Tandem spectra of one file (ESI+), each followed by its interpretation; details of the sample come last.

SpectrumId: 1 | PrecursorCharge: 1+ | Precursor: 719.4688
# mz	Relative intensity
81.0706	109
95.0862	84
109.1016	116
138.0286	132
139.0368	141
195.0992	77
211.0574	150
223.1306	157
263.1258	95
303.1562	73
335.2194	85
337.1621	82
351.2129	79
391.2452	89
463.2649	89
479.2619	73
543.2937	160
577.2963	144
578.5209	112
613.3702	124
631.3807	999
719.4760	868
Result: By mass alone: 109.1016 C8H13+, 95.0862 C7H11+, 81.0706 C6H9+. Observed at 828 s.

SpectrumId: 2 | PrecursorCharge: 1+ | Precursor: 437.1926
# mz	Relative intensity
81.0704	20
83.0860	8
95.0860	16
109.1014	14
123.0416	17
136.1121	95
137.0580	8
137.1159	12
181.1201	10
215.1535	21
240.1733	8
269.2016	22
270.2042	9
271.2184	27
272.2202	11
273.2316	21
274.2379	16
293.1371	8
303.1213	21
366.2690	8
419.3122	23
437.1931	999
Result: By mass alone: 136.1121 C9H14N+, 109.1014 C8H13+, 95.0860 C7H11+, 83.0860 C6H11+, 81.0704 C6H9+. Observed at 828 s.

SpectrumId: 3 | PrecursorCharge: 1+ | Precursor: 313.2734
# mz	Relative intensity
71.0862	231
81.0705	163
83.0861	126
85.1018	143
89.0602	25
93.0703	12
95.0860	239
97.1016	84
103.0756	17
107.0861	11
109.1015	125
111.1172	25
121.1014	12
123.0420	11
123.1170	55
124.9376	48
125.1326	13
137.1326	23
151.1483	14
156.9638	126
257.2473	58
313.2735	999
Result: Probably MG 16:0, C19H38O4, as [M+H-H2O]+. Observed at 829 s.
Peak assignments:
  71.0862 C5H11+
  81.0705 C6H9+
  83.0861 C6H11+
  85.1018 C6H13+
  93.0703 C7H9+
  95.0860 C7H11+
  97.1016 C7H13+
  103.0756 C5H11O2+
  107.0861 C8H11+
  109.1015 C8H13+
  111.1172 C8H15+
  121.1014 C9H13+
  123.1170 C9H15+
  125.1326 C9H17+
  137.1326 C10H17+
  151.1483 C11H19+
  257.2473 C16H33O2+
  313.2735 C19H37O3+ (precursor)

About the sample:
Sample origin: Streptomyces clavuligerus
MS platform: Q Exactive
Genotype: nocE overexpression
Extract: methanol
Project: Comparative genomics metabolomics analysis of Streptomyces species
